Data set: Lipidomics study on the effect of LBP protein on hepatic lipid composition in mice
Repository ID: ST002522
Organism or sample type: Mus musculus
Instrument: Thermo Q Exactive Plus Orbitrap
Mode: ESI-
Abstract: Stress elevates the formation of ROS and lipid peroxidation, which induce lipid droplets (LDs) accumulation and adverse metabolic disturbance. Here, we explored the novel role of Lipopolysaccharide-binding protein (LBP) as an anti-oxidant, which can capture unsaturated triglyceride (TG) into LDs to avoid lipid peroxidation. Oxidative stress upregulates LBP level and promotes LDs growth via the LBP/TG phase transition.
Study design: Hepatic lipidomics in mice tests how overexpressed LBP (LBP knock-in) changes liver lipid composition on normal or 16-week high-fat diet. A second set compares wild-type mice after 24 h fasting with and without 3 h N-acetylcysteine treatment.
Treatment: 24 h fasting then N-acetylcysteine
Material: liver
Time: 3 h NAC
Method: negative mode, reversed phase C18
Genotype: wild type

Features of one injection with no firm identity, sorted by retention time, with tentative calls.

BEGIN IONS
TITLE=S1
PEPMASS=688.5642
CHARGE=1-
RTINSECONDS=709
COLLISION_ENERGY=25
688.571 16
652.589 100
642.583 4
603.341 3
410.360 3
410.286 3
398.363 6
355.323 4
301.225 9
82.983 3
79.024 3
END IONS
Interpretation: Likely inorganic or metal-containing ion. Confidence 0.80.

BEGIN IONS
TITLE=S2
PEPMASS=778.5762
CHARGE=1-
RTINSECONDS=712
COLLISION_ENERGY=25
778.576 31 precursor
492.346 17 C25H51NO6P-
474.335 5 C25H49NO5P-
303.233 100 C20H31O2-
259.243 7 C19H31-
255.233 2
205.195 1
196.037 2
140.011 1
END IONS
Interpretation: Ion C45H81NO7P-, likely [M-H]- of C45H82NO7P; structure open. Class: Glycerophospholipids. Confidence 0.87.

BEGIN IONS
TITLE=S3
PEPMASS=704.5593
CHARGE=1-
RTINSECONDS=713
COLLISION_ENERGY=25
704.562 34 precursor
466.332 8
448.320 4
301.219 3
290.963 1
283.264 3
255.257 1
255.233 100 C16H31O2-
227.201 3
184.993 1
136.873 1
END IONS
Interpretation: Ion C39H79NO7P-, likely [M-H]- of C39H80NO7P; structure open. Confidence 0.98.

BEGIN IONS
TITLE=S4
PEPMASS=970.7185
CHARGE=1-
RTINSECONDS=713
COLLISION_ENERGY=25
970.723 100 precursor
862.471 2
808.667 22 C48H90NO8- (loss of C6H10O5)
790.656 13 C48H88NO7- (loss of C6H12O6)
646.616 29
442.085 2
432.383 3 C28H50NO2-
390.375 4 C26H48NO-
365.343 5 C24H45O2-
333.260 2
301.246 4
301.205 6 C19H27NO2-•
221.065 3
179.055 22 C6H11O6-
161.045 15 C6H9O5-
149.044 2
144.899 2
143.034 12 C6H7O4-
131.034 4 C5H7O4-
119.034 17 C4H7O4-
113.023 28 C5H5O3-
107.858 3
101.023 37 C4H5O3-
97.028 2
95.013 2 C5H3O2-
89.023 41
87.008 4
85.028 4
END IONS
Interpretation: The ion is C54H100NO13-. Class: Sphingolipids. Confidence 0.97.

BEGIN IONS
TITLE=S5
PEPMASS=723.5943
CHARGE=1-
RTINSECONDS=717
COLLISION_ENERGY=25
439.324 1
283.264 100 C18H35O2-
END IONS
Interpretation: Best ion formula, uncertain: C47H79O5-. Confidence 0.59.

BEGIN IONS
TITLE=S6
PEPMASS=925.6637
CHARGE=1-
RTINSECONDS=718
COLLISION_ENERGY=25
797.654 24 C46H90N2O6P- (loss of C3H5NaO4)
168.043 1
112.985 100 C2H2NaO4-
END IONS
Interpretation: The ion is C49H95N2NaO10P-. Another ion of the same compound would help confirm this. Confidence 0.98.

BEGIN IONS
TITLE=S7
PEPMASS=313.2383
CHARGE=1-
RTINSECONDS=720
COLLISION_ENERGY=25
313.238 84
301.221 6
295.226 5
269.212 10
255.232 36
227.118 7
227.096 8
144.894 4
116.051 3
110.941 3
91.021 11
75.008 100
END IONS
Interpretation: Ion C18H33O4-, likely [M-H]- of C18H34O4; structure open.

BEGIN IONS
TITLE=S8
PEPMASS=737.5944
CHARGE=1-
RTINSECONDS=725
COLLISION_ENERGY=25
701.314 4
575.374 5
545.863 4
499.364 42 C28H51O7-
301.243 6
301.203 7
281.248 43 C18H33O2-
261.134 11 C12H21O6-
255.233 50 C16H31O2-
243.123 9 C12H19O5-
187.097 12 C9H15O4-
125.096 100 C8H13O-
END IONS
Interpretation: Best ion formula, uncertain: C44H81O8-.

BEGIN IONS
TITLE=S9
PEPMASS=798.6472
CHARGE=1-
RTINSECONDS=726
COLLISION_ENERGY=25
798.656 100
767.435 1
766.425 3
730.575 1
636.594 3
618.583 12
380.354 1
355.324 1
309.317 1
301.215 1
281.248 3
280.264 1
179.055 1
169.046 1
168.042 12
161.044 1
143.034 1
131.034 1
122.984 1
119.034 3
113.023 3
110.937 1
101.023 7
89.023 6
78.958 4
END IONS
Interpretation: Losses from the precursor: C6H10O5 to 636.594, C6H12O6 to 618.583.

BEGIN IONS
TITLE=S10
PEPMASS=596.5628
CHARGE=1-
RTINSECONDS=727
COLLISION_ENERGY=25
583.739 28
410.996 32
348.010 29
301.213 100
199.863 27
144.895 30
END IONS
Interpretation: Best ion formula, uncertain: C37H74NO4-. A better scan would help confirm this. Much of the strong signal is not assigned to this ion.

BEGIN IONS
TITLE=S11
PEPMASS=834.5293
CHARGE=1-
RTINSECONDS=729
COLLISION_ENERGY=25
834.525 7 precursor
798.645 6
784.629 2
774.647 100
773.650 14
772.634 9
766.541 12
747.496 25 C43H72O8P- (loss of C3H5NO2)
618.584 3
541.822 2
463.229 4
459.038 2
454.807 2
439.118 2
437.268 13 C21H42O7P-
419.256 29 C21H40O6P-
404.075 2
327.233 7 C22H31O2-
303.234 13
301.219 7
283.264 66 C18H35O2-
282.250 2
281.249 3
255.233 3
168.043 9 C4H11NO4P-
152.995 19 C3H6O5P-
86.072 3
78.958 9
END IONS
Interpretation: The ion is C46H77NO10P-. Class: Glycerophospholipids. Confidence 0.98. The spectrum may be mixed.

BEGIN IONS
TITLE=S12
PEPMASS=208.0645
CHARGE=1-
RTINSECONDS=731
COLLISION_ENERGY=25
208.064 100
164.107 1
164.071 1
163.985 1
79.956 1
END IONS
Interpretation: Best ion formula, uncertain: C7H14NO4S-.

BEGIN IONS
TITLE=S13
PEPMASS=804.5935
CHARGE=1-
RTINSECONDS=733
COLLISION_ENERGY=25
804.590 44 precursor
744.551 29
592.588 2
506.318 2
492.346 23 C25H51NO6P-
480.303 2
474.335 6 C25H49NO5P-
420.912 2
356.948 2
334.220 2
329.248 100 C22H33O2-
327.232 4 C22H31O2-
313.901 2
303.233 4 C20H31O2-
301.215 2
285.259 23 C21H33-
283.266 3
281.248 36 C18H33O2-
280.236 5
279.232 4 C18H31O2-
256.234 2
255.233 16 C16H31O2-
231.212 2
196.039 2
168.042 3
159.893 4
140.012 2
136.041 2
END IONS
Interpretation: Ion C47H83NO7P-, likely [M-H]- of C47H84NO7P; structure open. Class: Glycerophospholipids. Confidence 0.72.

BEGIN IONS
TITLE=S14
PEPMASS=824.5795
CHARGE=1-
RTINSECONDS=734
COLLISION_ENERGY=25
799.346 2
792.440 3
772.636 9
756.592 63 C43H83NO7P- (loss of CHNaO2)
639.070 2
494.358 9
476.349 3
362.850 2
283.263 2
279.233 100 C18H31O2-
115.920 2
END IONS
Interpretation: Best ion formula, uncertain: C44H84NNaO9P-. Another ion of the same compound would help confirm this. Confidence 0.70.

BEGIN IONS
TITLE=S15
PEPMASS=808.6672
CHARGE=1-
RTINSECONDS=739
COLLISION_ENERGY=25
808.668 52 precursor
721.472 1
646.615 100 C42H80NO3- (loss of C6H10O5)
628.607 3
616.610 4
614.591 2
598.596 4
406.369 3
390.374 11 C26H48NO-
365.343 7 C24H45O2-
364.358 4 C24H46NO-
347.331 2
301.228 2
279.230 2
263.237 4 C18H31O-
237.221 3
179.055 7 C6H11O6-
161.045 4 C6H9O5-
149.044 1
143.034 4
131.033 3
119.034 18 C4H7O4-
113.023 17 C5H5O3-
101.023 28
95.012 1
89.023 26
87.007 2
85.028 3
END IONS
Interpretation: Probably HexCer 42:2;O2, C48H91NO8, as [M-H]-. A better scan would help confirm this. Confidence 0.86.

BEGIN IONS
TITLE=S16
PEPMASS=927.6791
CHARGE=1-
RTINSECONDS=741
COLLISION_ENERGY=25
881.566 5
799.671 23 C46H92N2O6P- (loss of C3H5NaO4)
397.229 2
301.228 11
112.985 100 C2H2NaO4-
103.076 2
END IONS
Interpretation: Best ion formula, uncertain: C49H97N2NaO10P-. Another ion of the same compound would help confirm this. Confidence 0.64.

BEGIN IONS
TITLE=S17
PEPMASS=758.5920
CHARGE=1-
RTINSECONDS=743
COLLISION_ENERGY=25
112.985 100 C2F3O2-
END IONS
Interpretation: A weak lead: Cer 42:3;O2, C42H79NO3, [M+CF3COO]-. Another ion of the same compound would help confirm this. Confidence 0.52.

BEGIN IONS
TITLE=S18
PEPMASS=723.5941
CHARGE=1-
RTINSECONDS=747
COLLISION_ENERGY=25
723.595 58 precursor
621.712 2
457.332 100 C29H45O4-
457.267 2
457.256 2
439.324 3
419.254 2
303.232 2
301.238 3
301.204 2
283.265 10 C18H35O2-
256.975 2
246.300 2
185.221 2
168.063 2
152.995 2
END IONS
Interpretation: Best ion formula, uncertain: C47H79O5-. Confidence 0.78.

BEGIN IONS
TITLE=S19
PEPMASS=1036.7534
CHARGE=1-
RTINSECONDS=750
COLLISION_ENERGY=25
990.746 100 C54H104NO14- (loss of CH2O2)
828.693 10 C48H94NO9-
810.689 9
666.644 12
422.401 10 C27H52NO2-
301.223 24
179.056 23 C6H11O6-
161.045 18 C6H9O5-
143.035 8 C6H7O4-
113.024 12 C5H5O3-
110.943 6
101.024 16 C4H5O3-
89.024 13 C3H5O3-
END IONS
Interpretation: Best ion formula, uncertain: C55H106NO16-. Confidence 0.71.
